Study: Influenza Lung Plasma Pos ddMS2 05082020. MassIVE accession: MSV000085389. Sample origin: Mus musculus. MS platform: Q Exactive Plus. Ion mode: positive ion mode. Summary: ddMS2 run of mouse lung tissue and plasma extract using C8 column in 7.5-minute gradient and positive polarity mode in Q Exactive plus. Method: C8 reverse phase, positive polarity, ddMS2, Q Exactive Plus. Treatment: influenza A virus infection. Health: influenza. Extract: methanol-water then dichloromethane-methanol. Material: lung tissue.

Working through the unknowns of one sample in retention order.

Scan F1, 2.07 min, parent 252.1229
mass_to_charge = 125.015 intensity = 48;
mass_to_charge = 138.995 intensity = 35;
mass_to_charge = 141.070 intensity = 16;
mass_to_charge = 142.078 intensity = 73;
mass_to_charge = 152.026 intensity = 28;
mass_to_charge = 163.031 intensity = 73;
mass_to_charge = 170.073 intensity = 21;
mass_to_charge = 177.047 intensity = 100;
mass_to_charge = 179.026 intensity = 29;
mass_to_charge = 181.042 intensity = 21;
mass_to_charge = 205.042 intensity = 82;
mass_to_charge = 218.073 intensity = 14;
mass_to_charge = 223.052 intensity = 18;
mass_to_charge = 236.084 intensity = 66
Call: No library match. No formula scored well.

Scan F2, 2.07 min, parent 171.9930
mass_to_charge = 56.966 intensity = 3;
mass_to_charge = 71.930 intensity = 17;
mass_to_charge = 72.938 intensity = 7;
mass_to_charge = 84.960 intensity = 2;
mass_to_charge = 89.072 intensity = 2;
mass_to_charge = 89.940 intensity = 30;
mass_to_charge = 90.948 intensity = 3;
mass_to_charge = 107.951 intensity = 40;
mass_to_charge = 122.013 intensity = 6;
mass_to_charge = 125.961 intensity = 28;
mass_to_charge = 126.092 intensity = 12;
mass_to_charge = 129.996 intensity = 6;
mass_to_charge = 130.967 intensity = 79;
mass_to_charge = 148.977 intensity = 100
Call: Reads as inorganic or metal-containing ion.

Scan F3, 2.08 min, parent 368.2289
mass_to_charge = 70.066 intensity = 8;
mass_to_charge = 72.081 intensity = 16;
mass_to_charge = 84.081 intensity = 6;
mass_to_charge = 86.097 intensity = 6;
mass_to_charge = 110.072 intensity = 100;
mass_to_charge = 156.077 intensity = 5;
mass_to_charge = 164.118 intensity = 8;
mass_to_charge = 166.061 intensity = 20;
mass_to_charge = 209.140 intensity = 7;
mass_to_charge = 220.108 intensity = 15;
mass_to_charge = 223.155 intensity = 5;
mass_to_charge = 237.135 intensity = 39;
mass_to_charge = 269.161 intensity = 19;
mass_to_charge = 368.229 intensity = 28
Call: [M+H]+ of C17H29N5O4; a weak lead is CC(C)CC(NC(=O)C(Cc1cnc[nH]1)NC(=O)C(N)C(C)C)C(=O)O or something close to it. Likely class: Polypeptides.
Assigned peaks: 70.066: C4H8N+ | 72.081: C4H10N+ | 84.081: C5H10N+ | 86.097: C5H12N+ | 110.072: C5H8N3+ | 156.077: C6H10N3O2+ | 164.118: C9H14N3+ | 166.061: C7H8N3O2+ | 209.140: C10H17N4O+ | 220.108: C11H14N3O2+ | 223.155: C11H19N4O+ | 237.135: C11H17N4O2+ | 368.229: C17H30N5O4+ (precursor)
Possible structures for C17H29N5O4 [M+H]+ (probability): 0.12 CCC(C)C(NC(=O)C(Cc1cnc[nH]1)NC(=O)C(N)C(C)C)C(=O)O | 0.12 CC(C)CC(NC(=O)C(Cc1cnc[nH]1)NC(=O)C(N)C(C)C)C(=O)O | 0.76 not listed

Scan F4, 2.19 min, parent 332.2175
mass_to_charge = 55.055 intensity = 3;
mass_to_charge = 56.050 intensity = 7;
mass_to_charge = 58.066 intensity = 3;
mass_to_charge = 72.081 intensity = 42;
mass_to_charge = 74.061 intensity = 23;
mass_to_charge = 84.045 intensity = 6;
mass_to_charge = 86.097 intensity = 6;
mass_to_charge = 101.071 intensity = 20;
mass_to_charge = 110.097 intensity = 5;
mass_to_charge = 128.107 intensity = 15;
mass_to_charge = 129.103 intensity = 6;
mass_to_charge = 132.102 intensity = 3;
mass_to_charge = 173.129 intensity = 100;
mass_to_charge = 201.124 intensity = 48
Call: Ion C15H30N3O5+, likely [M+H]+ of C15H29N3O5; structure open.
Assigned peaks: 56.050: C3H6N+ | 72.081: C4H10N+ | 74.061: C3H8NO+ | 84.045: C4H6NO+ | 86.097: C5H12N+ | 101.071: C4H9N2O+ | 110.097: C7H12N+ | 128.107: C7H14NO+ | 129.103: C6H13N2O+ | 173.129: C8H17N2O2+ | 201.124: C9H17N2O3+
Possible structures for C15H29N3O5 [M+H]+ (probability): 0.20 Thr-Val-Leu, CC(C)CC(NC(=O)C(NC(=O)C(N)C(C)O)C(C)C)C(=O)O | 0.14 Thr-Val-Ile, CCC(C)C(NC(=O)C(NC(=O)C(N)C(C)O)C(C)C)C(=O)O | 0.66 not listed

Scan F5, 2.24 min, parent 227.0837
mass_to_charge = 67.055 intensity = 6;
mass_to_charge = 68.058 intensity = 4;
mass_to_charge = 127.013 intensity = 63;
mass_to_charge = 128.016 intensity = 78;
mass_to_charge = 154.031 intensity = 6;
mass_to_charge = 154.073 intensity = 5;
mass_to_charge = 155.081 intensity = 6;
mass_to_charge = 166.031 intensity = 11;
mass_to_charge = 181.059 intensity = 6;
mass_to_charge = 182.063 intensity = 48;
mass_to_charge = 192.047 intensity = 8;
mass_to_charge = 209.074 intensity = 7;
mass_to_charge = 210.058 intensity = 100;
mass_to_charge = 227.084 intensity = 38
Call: Likely iron adduct ion: FeC9H19N2O+.

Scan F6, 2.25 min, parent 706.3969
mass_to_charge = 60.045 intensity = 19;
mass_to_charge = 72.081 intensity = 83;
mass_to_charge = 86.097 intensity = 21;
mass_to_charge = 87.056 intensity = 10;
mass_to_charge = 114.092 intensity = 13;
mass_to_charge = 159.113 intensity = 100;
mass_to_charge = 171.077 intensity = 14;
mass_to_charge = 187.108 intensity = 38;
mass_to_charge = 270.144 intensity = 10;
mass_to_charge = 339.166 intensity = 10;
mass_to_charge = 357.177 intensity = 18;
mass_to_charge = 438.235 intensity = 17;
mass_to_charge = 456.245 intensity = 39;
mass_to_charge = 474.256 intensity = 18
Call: Ion C30H56N7O12+, likely [M+H]+ of C30H55N7O12; structure open.
Assigned peaks: 60.045: C2H6NO+ | 72.081: C4H10N+ | 86.097: C5H12N+ | 87.056: C3H7N2O+ | 114.092: C6H12NO+ | 159.113: C7H15N2O2+ | 171.077: C7H11N2O3+ | 187.108: C8H15N2O3+ | 339.166: C14H27O9+ | 357.177: C14H29O10+
Possible structures for C30H55N7O12 [M+H]+ (probability): 0.17 CC(C)CC(NC(=O)C(NC(=O)C(CO)NC(=O)C(NC(=O)C(NC(=O)C(N)CO)C(C)C)C(C)O)C(C)C)C(=O)NC(C(=O)O)C(C)O (in silico) | 0.83 not listed

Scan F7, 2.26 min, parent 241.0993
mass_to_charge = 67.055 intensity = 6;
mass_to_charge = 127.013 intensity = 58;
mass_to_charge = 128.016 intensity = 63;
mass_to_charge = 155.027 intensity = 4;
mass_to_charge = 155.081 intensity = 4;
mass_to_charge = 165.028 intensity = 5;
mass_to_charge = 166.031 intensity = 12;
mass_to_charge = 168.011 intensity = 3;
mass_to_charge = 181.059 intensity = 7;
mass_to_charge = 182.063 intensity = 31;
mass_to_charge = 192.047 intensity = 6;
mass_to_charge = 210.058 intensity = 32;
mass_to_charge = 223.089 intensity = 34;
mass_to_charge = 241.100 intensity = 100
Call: Likely iron adduct ion: FeC10H21N2O+.

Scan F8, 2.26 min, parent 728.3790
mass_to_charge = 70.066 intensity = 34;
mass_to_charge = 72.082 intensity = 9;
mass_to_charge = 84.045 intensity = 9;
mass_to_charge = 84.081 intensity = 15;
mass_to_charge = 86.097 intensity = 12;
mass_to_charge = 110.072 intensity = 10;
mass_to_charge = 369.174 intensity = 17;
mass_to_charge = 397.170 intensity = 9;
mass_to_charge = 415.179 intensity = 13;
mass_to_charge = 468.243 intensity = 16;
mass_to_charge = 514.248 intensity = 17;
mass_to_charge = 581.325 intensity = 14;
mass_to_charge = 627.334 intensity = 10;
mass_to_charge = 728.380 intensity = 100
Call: Ion formula probably C30H55N7NaO12+.
Assigned peaks: 70.066: C4H8N+ | 72.082: C4H10N+ | 84.045: C4H6NO+ | 84.081: C5H10N+ | 86.097: C5H12N+ | 110.072: C5H8N3+ | 627.334: C26H48N6NaO10+ | 728.380: C30H55N7NaO12+ (precursor)
